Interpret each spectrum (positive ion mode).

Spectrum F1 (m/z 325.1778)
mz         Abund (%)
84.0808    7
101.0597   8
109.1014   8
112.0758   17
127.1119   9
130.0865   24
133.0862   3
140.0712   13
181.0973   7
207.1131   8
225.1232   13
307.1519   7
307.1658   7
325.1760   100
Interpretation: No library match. No confident formula. Small ions: 140.0712 C7H10NO2+, 133.0862 C6H13O3+, 130.0865 C6H12NO2+, 127.1119 C8H15O+, 112.0758 C6H10NO+, 109.1014 C8H13+, 101.0597 C5H9O2+, 84.0808 C5H10N+. Commonly read as 84.0808 (lysine or pipecolate immonium), though other structures fit. Eluted at 2.4 min.

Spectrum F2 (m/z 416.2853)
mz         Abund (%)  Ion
70.0654    5
86.0965    5
89.0596    100        C4H9O2+
111.0440   5          C6H7O2+
126.9502   5
133.0861   94         C6H13O3+
177.1121   37         C8H17O4+
283.1741   5
306.2020   4
327.2015   6          C14H31O8+
369.7050   5
371.2273   43         C16H35O9+
372.2302   13
416.2858   10         C18H42NO9+ precursor
Interpretation: Likely formula C18H38O9 ([M+NH4]+, ion C18H42NO9+). Class: Organooxygen compounds. Eluted at 2.4 min.
Chance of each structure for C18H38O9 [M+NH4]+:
3,6,9,12,15,18,21,24-octaoxahexacosan-1-ol, CCOCCOCCOCCOCCOCCOCCOCCOCCO 41%
something else 59%

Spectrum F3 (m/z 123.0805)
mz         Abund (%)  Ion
56.9652    27
67.0545    24         C5H7+
70.0129    23
79.0180    100        C5H3O+
79.0543    52         C6H7+
81.0700    20         C6H9+
88.0232    39
93.0700    7          C7H9+
95.0491    13         C6H7O+
95.0855    49         C7H11+
96.0445    9
100.0243   28
105.0698   16         C8H9+
123.0805   94         C8H11O+ precursor
Interpretation: Likely formula C8H10O ([M+H]+, ion C8H11O+). Eluted at 2.4 min.

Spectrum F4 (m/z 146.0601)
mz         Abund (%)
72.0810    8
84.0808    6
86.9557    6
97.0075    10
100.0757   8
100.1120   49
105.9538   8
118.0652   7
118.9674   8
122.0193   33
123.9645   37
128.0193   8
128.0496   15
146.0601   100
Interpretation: The ion is C9H8NO+. This scan alone may not settle the call. Much of the strong signal is not assigned to this ion. Eluted at 2.4 min.

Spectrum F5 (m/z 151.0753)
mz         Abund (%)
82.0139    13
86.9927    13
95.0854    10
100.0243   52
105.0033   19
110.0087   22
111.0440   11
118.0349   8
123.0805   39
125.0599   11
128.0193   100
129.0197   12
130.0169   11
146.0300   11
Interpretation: The ion is C9H11O2+. Much of the strong signal is not assigned to this ion. Eluted at 2.4 min.

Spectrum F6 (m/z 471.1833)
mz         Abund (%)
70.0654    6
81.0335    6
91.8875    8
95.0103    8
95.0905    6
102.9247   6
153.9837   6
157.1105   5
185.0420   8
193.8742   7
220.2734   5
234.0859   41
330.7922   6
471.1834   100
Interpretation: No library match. No confident formula. Small ions: 81.0335 C5H5O+, 70.0654 C4H8N+. Commonly read as 70.0654 (proline immonium), though other structures fit. Eluted at 2.4 min.

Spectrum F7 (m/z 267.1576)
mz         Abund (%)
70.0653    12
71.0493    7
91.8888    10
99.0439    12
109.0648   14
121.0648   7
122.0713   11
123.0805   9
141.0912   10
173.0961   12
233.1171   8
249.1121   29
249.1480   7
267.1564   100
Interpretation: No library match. No confident formula. Losses from the precursor: H2O to 249.1480. Small ions: 141.0912 C8H13O2+, 123.0805 C8H11O+, 122.0713 C6H8N3+, 121.0648 C8H9O+, 109.0648 C7H9O+, 99.0439 C5H7O2+, 71.0493 C4H7O+, 70.0653 C4H8N+. Commonly read as 70.0653 (proline immonium), though other structures fit. Eluted at 2.4 min.

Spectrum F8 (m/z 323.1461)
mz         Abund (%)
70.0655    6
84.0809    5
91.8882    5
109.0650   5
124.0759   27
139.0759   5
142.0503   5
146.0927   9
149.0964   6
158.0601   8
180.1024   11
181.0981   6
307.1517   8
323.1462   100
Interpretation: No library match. Ranked ion formulas (unconfirmed): C13H19N6O4+ 0.24. Small ions: 149.0964 C10H13O+, 146.0927 C5H12N3O2+, 142.0503 C6H8NO3+, 139.0759 C8H11O2+, 124.0759 C7H10NO+, 109.0650 C7H9O+, 84.0809 C5H10N+, 70.0655 C4H8N+. Commonly read as 84.0809 (lysine or pipecolate immonium), 70.0655 (proline immonium), though other structures fit. Eluted at 2.5 min.

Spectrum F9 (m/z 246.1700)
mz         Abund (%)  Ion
83.0856    89         C6H11+
99.0440    40         C5H7O2+
123.0807   22         C8H11O+
124.0871   100
129.0549   24         C6H9O3+
141.0914   15         C8H13O2+
153.0910   70         C9H13O2+
165.0912   17         C10H13O2+
169.0860   49         C9H13O3+
183.1016   29         C10H15O3+
193.1228   32         C12H17O2+
211.1331   69         C12H19O3+
224.9278   21
229.1074   22
Interpretation: Likely formula C12H20O4 ([M+NH4]+, ion C12H24NO4+). Eluted at 2.5 min.
Chance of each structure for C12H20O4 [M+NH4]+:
CC(=O)CCC(=O)CCCCCCC(=O)O (in silico) 6%
3-(5,6-dihydroxyheptyl)-4-methyl-2H-furan-5-one, CC1=C(CCCCC(O)C(C)O)COC1=O 4%
something else 90%

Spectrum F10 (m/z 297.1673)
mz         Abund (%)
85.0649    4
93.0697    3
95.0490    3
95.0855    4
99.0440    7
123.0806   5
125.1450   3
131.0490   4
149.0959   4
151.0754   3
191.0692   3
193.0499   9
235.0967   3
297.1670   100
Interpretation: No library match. No confident formula. Small ions: 99.0440 C5H7O2+, 95.0855 C7H11+, 95.0490 C6H7O+, 93.0697 C7H9+, 85.0649 C5H9O+. Eluted at 2.5 min.

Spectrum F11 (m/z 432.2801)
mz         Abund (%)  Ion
87.0440    5          C4H7O2+
89.0596    100        C4H9O2+ (piece *CCOCCO)
90.0630    5
133.0860   61         C6H13O3+ (piece *CCOCCOCCO)
134.0894   4
177.1122   14         C8H17O4+ (piece *CCOCCOCCOCCO)
221.1382   2
415.2534   9          C18H39O10+
416.2566   2
Interpretation: Likely Nonaethylene glycol, OCCOCCOCCOCCOCCOCCOCCOCCOCCO (C18H38O10, [M+NH4]+). Class: Organooxygen compounds. Eluted at 2.5 min.
Chance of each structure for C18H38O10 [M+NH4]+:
Nonaethylene glycol, OCCOCCOCCOCCOCCOCCOCCOCCOCCO 88%
something else 12%

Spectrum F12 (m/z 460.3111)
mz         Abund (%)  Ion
86.0967    5
87.0442    8          C4H7O2+
89.0597    99         C4H9O2+
100.0102   3
103.0393   3
133.0861   100        C6H13O3+
134.0894   6
177.1122   21         C8H17O4+
178.1160   4
327.2013   5          C14H31O8+
351.9128   4
414.0190   4
415.2538   21         C18H39O10+
416.2566   4
Interpretation: Tentatively PEG-10EO, CCOCCOCCOCCOCCOCCOCCOCCOCCOCCO (C20H42O10, [M+NH4]+). Class: Organooxygen compounds. Eluted at 2.5 min.
Chance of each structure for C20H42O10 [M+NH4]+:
PEG-10EO, CCOCCOCCOCCOCCOCCOCCOCCOCCOCCO 54%
something else 46%

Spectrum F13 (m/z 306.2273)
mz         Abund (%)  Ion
99.0440    35         C5H7O2+
101.0597   33         C5H9O2+
107.0855   12         C8H11+
109.0649   11         C7H9O+
123.0804   10         C8H11O+
125.0962   13         C8H13O+
143.1069   33         C8H15O2+
149.0963   32         C10H13O+
161.1324   13         C12H17+
207.1382   100        C13H19O2+
208.1413   11
225.1485   75         C13H21O3+
226.1523   11
243.1591   21         C13H23O4+
Interpretation: Likely formula C15H28O5 ([M+NH4]+, ion C15H32NO5+). This scan alone may not settle the call. Eluted at 2.5 min.

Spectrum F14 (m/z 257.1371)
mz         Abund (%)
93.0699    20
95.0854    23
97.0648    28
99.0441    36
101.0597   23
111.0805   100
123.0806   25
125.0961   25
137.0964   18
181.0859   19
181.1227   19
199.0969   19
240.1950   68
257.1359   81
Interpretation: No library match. No confident formula. Losses from the precursor: C5H8O4 to 125.0961, C6H10O4 to 111.0805, C6H10O5 to 95.0854. Small ions: 137.0964 C9H13O+, 125.0961 C8H13O+, 123.0806 C8H11O+, 111.0805 C7H11O+, 101.0597 C5H9O2+, 99.0441 C5H7O2+, 97.0648 C6H9O+, 95.0854 C7H11+, 93.0699 C7H9+. Eluted at 2.5 min.

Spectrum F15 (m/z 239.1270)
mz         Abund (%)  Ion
71.0494    27         C4H7O+
99.0440    100        C5H7O2+
101.0598   19         C5H9O2+
107.0855   27         C8H11+
109.0649   24         C7H9O+
113.0597   23         C6H9O2+
123.0804   33         C8H11O+
125.0962   21         C8H13O+
135.0442   100        C8H7O2+
149.0962   38         C10H13O+
165.0911   19         C10H13O2+
179.0702   59         C10H11O3+
207.1380   42
223.1329   22
Interpretation: Likely formula C13H18O4 ([M+H]+, ion C13H19O4+). Eluted at 2.6 min.

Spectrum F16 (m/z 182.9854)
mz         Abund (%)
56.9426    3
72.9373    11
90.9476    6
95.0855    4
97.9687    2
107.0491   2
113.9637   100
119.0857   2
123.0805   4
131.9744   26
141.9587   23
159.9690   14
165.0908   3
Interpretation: Likely inorganic or metal-containing ion. Eluted at 2.6 min.

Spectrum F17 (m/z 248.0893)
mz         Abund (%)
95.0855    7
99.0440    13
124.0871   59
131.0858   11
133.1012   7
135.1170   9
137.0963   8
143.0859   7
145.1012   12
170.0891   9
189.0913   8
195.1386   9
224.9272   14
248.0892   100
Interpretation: Tentative composition C11H15NNaO4+. Another ion of the same compound would help confirm this. Eluted at 2.6 min.

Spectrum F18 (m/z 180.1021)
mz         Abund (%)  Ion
80.0496    35         C5H6N+
93.0699    15         C7H9+
111.9684   100
121.1013   58         C9H13+
123.0805   18         C8H11O+
125.0598   20         C7H9O2+
129.9791   22
135.0807   16         C9H11O+
139.9636   27
150.0912   25         C9H12NO+
157.9737   16
163.1118   25
174.9850   20
180.1019   72         C10H14NO2+ precursor
Interpretation: The ion is C10H14NO2+. Possibly formed in the source. Eluted at 2.6 min.

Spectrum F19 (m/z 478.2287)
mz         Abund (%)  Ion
87.0441    7          C4H7O2+
89.0597    100        C4H9O2+
90.0630    21
91.0639    4
133.0861   48         C6H13O3+
134.0894   17
135.0906   2
177.1123   9          C8H17O4+
178.1156   5
460.2839   5
Interpretation: Tentatively CC(CCc1ccc(O)cc1)OC1OC(COC2OCC(O)(CO)C2O)C(O)C(O)C1O or a related isomer (C21H32O11, [M+NH4]+). Eluted at 2.6 min.
Chance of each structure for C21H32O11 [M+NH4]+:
CC(CCc1ccc(O)cc1)OC1OC(COC2OCC(O)(CO)C2O)C(O)C(O)C1O 21%
something else 79%

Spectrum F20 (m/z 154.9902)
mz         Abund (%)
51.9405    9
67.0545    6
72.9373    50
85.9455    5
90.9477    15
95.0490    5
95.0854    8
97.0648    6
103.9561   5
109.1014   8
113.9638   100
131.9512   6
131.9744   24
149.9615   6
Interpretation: Likely inorganic or metal-containing ion. Eluted at 2.6 min.

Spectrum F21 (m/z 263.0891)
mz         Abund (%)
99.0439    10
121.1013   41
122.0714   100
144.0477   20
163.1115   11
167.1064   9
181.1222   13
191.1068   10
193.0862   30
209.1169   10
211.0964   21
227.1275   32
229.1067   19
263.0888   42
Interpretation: Tentative composition C12H16NaO5+. This scan alone may not settle the call. Eluted at 2.6 min.

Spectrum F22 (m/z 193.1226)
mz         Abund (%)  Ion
105.0699   84         C8H9+
107.0855   49         C8H11+
119.0857   38         C9H11+
131.0857   35         C10H11+
133.0650   33         C9H9O+
133.1013   72         C10H13+
135.0443   73         C8H7O2+
135.1169   63         C10H15+
141.9704   57
142.9783   40
147.1169   86         C11H15+
161.0596   37
170.9731   100
175.1118   39         C12H15O+
Interpretation: Likely formula C12H16O2 ([M+H]+, ion C12H17O2+). Eluted at 2.6 min.

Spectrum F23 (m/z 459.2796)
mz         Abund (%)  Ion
87.0441    10         C4H7O2+
89.0597    100        C4H9O2+ (piece *CCOCCO)
90.0630    3
91.8890    2
103.0390   15         C4H7O3+
131.0705   3
133.0861   54         C6H13O3+ (piece *CCOCCOCCO)
134.0895   4
177.1122   10         C8H17O4+ (piece *CCOCCOCCOCCO)
Interpretation: Likely decaethylene glycol, OCCOCCOCCOCCOCCOCCOCCOCCOCCOCCO (C20H42O11, [M+H]+). Class: Organooxygen compounds. Eluted at 2.6 min.
Chance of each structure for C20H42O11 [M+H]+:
decaethylene glycol, OCCOCCOCCOCCOCCOCCOCCOCCOCCOCCO 90%
something else 10%

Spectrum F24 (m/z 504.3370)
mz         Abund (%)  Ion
87.0442    7          C4H7O2+
89.0597    100        C4H9O2+
99.8682    5
113.1203   6
133.0861   74         C6H13O3+
134.0893   10
145.8624   6
177.1123   10         C8H17O4+
312.9932   6
356.9480   5
446.7365   6
459.2798   11         C20H43O11+
472.6758   5
484.3545   6
Interpretation: Tentatively CCOCCOCCOCCOCCOCCOCCOCCOCCOCCOCCO (C22H46O11, [M+NH4]+). Class: Organooxygen compounds. Eluted at 2.6 min.
Chance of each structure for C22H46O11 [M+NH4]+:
CCOCCOCCOCCOCCOCCOCCOCCOCCOCCOCCO 61%
OCCOCCOCCOCCOCCCCOCCOCCOCCOCCOCCO 3%
something else 36%

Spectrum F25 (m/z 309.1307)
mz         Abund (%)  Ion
91.8895    4
97.0646    2          C6H9O+
99.0441    4          C5H7O2+
101.0597   3          C5H9O2+
120.0198   2
125.0962   5          C8H13O+
154.8590   2
163.1117   3          C11H15O+
164.9203   3
234.0861   32         C11H15NaO4+•
256.8927   2
279.1201   6          C13H20NaO5+
293.1366   5
309.1308   100        C14H22NaO6+ precursor
Interpretation: Tentative composition C14H22NaO6+. Eluted at 2.6 min.

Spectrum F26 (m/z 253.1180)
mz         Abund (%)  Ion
55.0547    6          C4H7+
97.1012    19         C7H13+
99.0441    13         C5H7O2+
107.0855   10         C8H11+
125.0963   26         C8H13O+
143.1068   16         C8H15O2+
149.0711   25         C8H9N2O+
181.0861   8          C10H13O3+
217.1434   23
218.1467   6
231.0540   9
239.1025   100        C11H15N2O4+
240.1063   13
253.1184   11         C12H17N2O4+ precursor
Interpretation: Likely formula C12H16N2O4 ([M+H]+, ion C12H17N2O4+). Eluted at 2.6 min.

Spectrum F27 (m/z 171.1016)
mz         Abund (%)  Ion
71.0494    38         C4H7O+
81.0700    17         C6H9+
83.0855    19         C6H11+
97.1012    17         C7H13+
100.1120   100
107.0855   49         C8H11+
109.1013   22         C8H13+
111.0805   24         C7H11O+
125.0962   71         C8H13O+
130.9666   26
143.1068   97         C8H15O2+
148.9771   37
150.0142   18
153.0910   36         C9H13O2+
Interpretation: Likely formula C9H14O3 ([M+H]+, ion C9H15O3+). Eluted at 2.6 min.

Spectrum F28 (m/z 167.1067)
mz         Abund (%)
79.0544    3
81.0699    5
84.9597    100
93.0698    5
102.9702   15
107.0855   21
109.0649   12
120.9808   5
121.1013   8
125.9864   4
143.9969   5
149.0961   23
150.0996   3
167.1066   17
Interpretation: Likely formula C10H14O2 ([M+H]+, ion C10H15O2+). Much of the strong signal is not assigned to this ion. Eluted at 2.6 min.

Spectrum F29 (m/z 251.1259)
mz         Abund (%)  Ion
55.0547    22         C4H7+
79.0544    16         C6H7+
83.0856    16         C6H11+
95.0855    13         C7H11+
97.1011    52         C7H13+
99.0441    15         C5H7O2+
107.0854   28         C8H11+
109.0648   16         C7H9O+
123.0805   15         C8H11O+
125.0963   89         C8H13O+
143.1067   41         C8H15O2+
217.1435   94
239.1027   20
251.1258   100        C12H20NaO4+ precursor
Interpretation: Likely formula C12H20O4 ([M+Na]+, ion C12H20NaO4+). Eluted at 2.6 min.

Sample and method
Species: Homo sapiens
Instrument: Q Exactive
Method: positive mode, Q Exactive
Material: stool
Clinical group: schizophrenia
Study: Schizophrenia and aging study
Keywords: Metabolomics, Stool, LC/MS
